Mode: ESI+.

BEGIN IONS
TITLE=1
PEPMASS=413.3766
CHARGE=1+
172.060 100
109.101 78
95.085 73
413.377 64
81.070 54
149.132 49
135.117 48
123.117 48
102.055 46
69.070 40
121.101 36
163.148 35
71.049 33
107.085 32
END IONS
C29H49O+; most likely C29H48O as [M+H]+. No structure assigned. (p = 0.80). RT 488 s.
Fragment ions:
  413.377 = C29H49O+ (precursor)
  163.148 = C12H19+
  149.132 = C11H17+
  135.117 = C10H15+
  123.117 = C9H15+
  109.101 = C8H13+
  107.085 = C8H11+
  95.085 = C7H11+
  81.070 = C6H9+
  71.049 = C4H7O+
  69.070 = C5H9+

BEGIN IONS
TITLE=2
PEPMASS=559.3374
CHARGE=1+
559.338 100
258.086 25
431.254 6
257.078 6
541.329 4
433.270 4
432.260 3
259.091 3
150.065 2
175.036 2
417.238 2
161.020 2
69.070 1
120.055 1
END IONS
C34H48NaO5+; most likely C34H48O5 as [M+Na]+. No structure assigned. This ion alone may not settle the call. (p = 0.72). RT 504 s.
Fragment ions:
  559.338 = C34H48NaO5+ (precursor)
  541.329 = C34H46NaO4+ loss of H2O
  433.270 = C27H38NaO3+
  431.254 = C27H36NaO3+
  417.238 = C26H34NaO3+
  258.086 = C13H15NaO4+•
  257.078 = C13H14NaO4+
  175.036 = C8H8NaO3+
  161.020 = C7H6NaO3+
  69.070 = C5H9+

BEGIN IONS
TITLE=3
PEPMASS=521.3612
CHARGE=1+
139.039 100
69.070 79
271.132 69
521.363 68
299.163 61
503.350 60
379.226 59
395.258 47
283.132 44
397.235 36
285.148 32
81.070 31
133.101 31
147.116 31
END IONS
Ion formula probably C34H49O4+. (p = 0.76). RT 501 s.
Fragment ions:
  521.363 = C34H49O4+ (precursor)
  503.350 = C34H47O3+ loss of H2O
  397.235 = C25H33O4+
  395.258 = C26H35O3+
  379.226 = C25H31O3+
  299.163 = C19H23O3+
  285.148 = C18H21O3+
  283.132 = C18H19O3+
  271.132 = C17H19O3+
  147.116 = C11H15+
  139.039 = C7H7O3+
  81.070 = C6H9+
  69.070 = C5H9+

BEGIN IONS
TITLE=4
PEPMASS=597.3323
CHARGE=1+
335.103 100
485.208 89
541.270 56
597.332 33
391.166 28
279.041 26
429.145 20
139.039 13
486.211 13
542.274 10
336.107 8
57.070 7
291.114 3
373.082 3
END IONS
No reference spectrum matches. Formula candidates: C35H50O6P+ (82% of fragment height); C27H54N2O8PS+ (88% of fragment height). The first would be C35H49O6P as [M+H]+. Assuming C35H50O6P+: assigned ions: 541.270 C31H42O6P+, 485.208 C27H34O6P+, 429.145 C23H26O6P+, 391.166 C21H28O5P+, 335.103 C17H20O5P+, 279.041 C13H12O5P+, 139.039 C7H7O3+, 57.070 C4H9+. Losses from the precursor: C4H8 to 541.270. RT 512 s.

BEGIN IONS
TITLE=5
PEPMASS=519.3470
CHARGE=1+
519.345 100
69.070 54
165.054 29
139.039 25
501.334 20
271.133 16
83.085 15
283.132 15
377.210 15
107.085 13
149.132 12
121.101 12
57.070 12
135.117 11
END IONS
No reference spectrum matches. Formula candidates: C34H47O4+ (100% of fragment height). Assuming C34H47O4+: main product ions: 501.334 C34H45O3+, 377.210 C25H29O3+, 283.132 C18H19O3+, 271.133 C17H19O3+, 165.054 C9H9O3+, 149.132 C11H17+, 139.039 C7H7O3+, 135.117 C10H15+, 107.085 C8H11+, 83.085 C6H11+, 69.070 C5H9+, 57.070 C4H9+. RT 557 s.

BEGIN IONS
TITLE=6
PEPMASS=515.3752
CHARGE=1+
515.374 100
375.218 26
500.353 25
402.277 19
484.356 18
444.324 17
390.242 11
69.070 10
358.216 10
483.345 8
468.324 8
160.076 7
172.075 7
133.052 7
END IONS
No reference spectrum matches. No confident formula. Small ions: 69.070 C5H9+. RT 678 s.

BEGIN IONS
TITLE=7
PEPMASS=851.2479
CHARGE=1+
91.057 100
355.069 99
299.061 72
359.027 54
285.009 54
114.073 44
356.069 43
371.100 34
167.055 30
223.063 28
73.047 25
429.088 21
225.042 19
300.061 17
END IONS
Likely siloxane background ion. (p = 0.95). RT 622 s.

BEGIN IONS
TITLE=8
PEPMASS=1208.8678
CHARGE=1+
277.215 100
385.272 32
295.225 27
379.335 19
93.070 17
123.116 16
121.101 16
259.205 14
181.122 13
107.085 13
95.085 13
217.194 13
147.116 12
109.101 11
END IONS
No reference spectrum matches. No confident formula. Small ions: 147.116 C11H15+, 123.116 C9H15+, 109.101 C8H13+, 107.085 C8H11+, 95.085 C7H11+, 93.070 C7H9+. RT 485 s.

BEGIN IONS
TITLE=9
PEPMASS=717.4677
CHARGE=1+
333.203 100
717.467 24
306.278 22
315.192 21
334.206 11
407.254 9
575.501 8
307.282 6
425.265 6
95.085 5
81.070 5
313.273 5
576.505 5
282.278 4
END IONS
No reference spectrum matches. No confident formula. Small ions: 95.085 C7H11+, 81.070 C6H9+. RT 503 s.

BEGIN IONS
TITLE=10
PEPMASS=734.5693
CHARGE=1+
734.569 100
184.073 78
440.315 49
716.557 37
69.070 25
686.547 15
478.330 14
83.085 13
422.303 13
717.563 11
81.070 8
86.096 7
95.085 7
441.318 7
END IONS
Ion formula probably C40H81NO8P+. Class: Glycerophospholipids. (p = 0.68). RT 711 s.
Fragment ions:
  734.569 = C40H81NO8P+ (precursor)
  716.557 = C40H79NO7P+ loss of H2O
  686.547 = C39H77NO6P+ loss of CH4O2
  478.330 = C24H49NO6P+
  422.303 = C21H45NO5P+
  184.073 = C5H15NO4P+
  95.085 = C7H11+
  86.096 = C5H12N+
  83.085 = C6H11+
  81.070 = C6H9+
  69.070 = C5H9+

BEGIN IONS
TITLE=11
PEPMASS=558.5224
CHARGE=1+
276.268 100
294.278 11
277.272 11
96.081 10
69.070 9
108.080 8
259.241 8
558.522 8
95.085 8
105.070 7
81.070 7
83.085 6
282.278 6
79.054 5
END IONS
C37H68NO2+; most likely C37H69NO3 as [M+H-H2O]+. No structure assigned. Class: Sphingolipids. (p = 0.82). RT 647 s.
Fragment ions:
  558.522 = C37H68NO2+ (precursor)
  294.278 = C19H36NO+
  282.278 = C18H36NO+
  276.268 = C19H34N+
  259.241 = C19H31+
  108.080 = C7H10N+
  105.070 = C8H9+
  96.081 = C6H10N+
  95.085 = C7H11+
  83.085 = C6H11+
  81.070 = C6H9+
  79.054 = C6H7+
  69.070 = C5H9+

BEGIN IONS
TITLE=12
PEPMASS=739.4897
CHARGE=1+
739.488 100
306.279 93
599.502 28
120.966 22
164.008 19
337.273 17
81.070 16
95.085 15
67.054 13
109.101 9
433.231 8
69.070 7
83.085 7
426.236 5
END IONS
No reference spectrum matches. No confident formula. Small ions: 109.101 C8H13+, 95.085 C7H11+, 83.085 C6H11+, 81.070 C6H9+, 69.070 C5H9+, 67.054 C5H7+. RT 565 s.

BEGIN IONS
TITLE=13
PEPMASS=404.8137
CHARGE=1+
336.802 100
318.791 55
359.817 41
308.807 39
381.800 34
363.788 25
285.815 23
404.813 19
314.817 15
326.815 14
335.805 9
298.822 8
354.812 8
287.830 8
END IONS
Likely inorganic or metal-containing ion. (p = 0.80). RT 742 s.

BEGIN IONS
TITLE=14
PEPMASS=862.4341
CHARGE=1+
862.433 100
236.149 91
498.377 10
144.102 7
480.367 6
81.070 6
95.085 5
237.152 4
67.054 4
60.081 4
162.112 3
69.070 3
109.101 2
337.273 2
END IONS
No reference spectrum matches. No confident formula. Small ions: 144.102 C7H14NO2+, 95.085 C7H11+, 81.070 C6H9+. RT 454 s.

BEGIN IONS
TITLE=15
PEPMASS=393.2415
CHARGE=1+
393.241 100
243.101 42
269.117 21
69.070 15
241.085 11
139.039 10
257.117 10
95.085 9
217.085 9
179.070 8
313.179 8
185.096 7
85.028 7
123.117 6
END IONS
Ion formula probably C26H33O3+. (p = 0.59). RT 529 s.
Fragment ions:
  393.241 = C26H33O3+ (precursor)
  313.179 = C20H25O3+ loss of C6H8
  269.117 = C17H17O3+
  257.117 = C16H17O3+
  243.101 = C15H15O3+
  241.085 = C15H13O3+
  217.085 = C13H13O3+
  185.096 = C13H13O+
  179.070 = C10H11O3+
  139.039 = C7H7O3+
  123.117 = C9H15+
  95.085 = C7H11+
  85.028 = C4H5O2+
  69.070 = C5H9+
Chance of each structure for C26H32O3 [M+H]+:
  C=CC1(C)CC(CC=C(C)CCC=C(C)C)Oc2c1c(=O)oc1cccc(C)c21: 0.14
  other: 0.86

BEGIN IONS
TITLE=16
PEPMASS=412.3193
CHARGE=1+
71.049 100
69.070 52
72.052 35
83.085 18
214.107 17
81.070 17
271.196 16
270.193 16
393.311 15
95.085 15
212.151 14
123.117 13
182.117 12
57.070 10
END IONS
Ion formula probably C27H42NO2+. This ion alone may not settle the call. (p = 0.57). RT 490 s.
Fragment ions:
  182.117 = C10H16NO2+
  123.117 = C9H15+
  95.085 = C7H11+
  83.085 = C6H11+
  81.070 = C6H9+
  71.049 = C4H7O+
  69.070 = C5H9+
  57.070 = C4H9+

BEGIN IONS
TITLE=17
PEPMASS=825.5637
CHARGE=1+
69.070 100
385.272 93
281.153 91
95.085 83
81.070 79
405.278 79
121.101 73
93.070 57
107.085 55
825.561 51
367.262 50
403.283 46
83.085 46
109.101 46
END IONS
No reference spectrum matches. No confident formula. Small ions: 109.101 C8H13+, 107.085 C8H11+, 95.085 C7H11+, 93.070 C7H9+, 83.085 C6H11+, 81.070 C6H9+, 69.070 C5H9+. RT 576 s.

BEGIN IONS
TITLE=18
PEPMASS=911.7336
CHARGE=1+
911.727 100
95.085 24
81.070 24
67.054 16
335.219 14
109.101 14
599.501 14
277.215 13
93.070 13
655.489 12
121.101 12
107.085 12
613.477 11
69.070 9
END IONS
Ion formula probably C55H100NaO8+. RT 659 s.
Fragment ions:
  911.727 = C55H100NaO8+ (precursor)
  655.489 = C39H68NaO6+
  613.477 = C37H66NaO5+
  335.219 = C18H32NaO4+
  277.215 = C18H29O2+
  109.101 = C8H13+
  107.085 = C8H11+
  95.085 = C7H11+
  93.070 = C7H9+
  81.070 = C6H9+
  69.070 = C5H9+
  67.054 = C5H7+

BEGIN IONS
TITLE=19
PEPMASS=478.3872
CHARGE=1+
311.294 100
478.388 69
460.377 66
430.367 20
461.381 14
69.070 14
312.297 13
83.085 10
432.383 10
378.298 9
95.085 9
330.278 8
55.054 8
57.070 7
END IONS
Ion formula probably C29H52NO4+. A better scan would help confirm this. (p = 0.81). RT 542 s.
Fragment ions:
  478.388 = C29H52NO4+ (precursor)
  460.377 = C29H50NO3+ loss of H2O
  432.383 = C28H50NO2+ loss of CH2O2
  430.367 = C28H48NO2+ loss of CH4O2
  330.278 = C22H36NO+
  311.294 = C20H39O2+
  95.085 = C7H11+
  83.085 = C6H11+
  69.070 = C5H9+
  57.070 = C4H9+
  55.054 = C4H7+

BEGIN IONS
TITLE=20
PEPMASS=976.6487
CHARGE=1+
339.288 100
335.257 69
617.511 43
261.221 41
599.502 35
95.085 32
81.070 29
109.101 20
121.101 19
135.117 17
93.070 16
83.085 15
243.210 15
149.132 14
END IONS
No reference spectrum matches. No confident formula. Small ions: 149.132 C11H17+, 135.117 C10H15+, 109.101 C8H13+, 95.085 C7H11+, 93.070 C7H9+, 83.085 C6H11+, 81.070 C6H9+. RT 531 s.

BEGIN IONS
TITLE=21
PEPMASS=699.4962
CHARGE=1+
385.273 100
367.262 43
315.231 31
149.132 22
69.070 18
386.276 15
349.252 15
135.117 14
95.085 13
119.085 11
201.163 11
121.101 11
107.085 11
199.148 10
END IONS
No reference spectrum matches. Formula candidates: C46H67O5+ (95% of fragment height). The first would be C46H66O5 as [M+H]+. Assuming C46H67O5+: main product ions: 385.273 C25H37O3+, 367.262 C25H35O2+, 349.252 C25H33O+, 315.231 C21H31O2+, 201.163 C15H21+, 199.148 C15H19+, 149.132 C11H17+, 135.117 C10H15+, 119.085 C9H11+, 107.085 C8H11+, 95.085 C7H11+, 69.070 C5H9+. RT 564 s.

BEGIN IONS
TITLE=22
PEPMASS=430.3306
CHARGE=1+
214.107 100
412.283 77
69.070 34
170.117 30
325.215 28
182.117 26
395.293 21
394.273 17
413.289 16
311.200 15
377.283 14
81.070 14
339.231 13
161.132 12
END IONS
Ion formula probably C27H44NO3+. Much of the strong signal is not assigned to this ion. RT 499 s.

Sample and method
Organism or sample type: Alternaria
Acquired on: Q Exactive
Sample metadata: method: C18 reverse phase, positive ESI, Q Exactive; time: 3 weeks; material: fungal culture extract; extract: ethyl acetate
Title: Chemical and Genetic Fungal Diversity
Accession: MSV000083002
